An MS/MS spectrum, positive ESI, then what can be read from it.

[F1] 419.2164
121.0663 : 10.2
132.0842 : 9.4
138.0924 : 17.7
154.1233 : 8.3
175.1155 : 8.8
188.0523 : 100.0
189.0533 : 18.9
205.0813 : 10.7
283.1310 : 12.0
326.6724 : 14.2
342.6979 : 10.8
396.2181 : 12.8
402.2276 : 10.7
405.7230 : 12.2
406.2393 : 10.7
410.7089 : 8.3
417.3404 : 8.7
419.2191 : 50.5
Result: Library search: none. No formula scored well. By mass alone: 154.1233 C9H16NO+, 138.0924 C8H12NO+. Retention time: 3.6 min.

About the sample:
Source: Cyanobacteria
MS platform: maXis
Study: Cyanobacteria Plate 32 33 34
Repository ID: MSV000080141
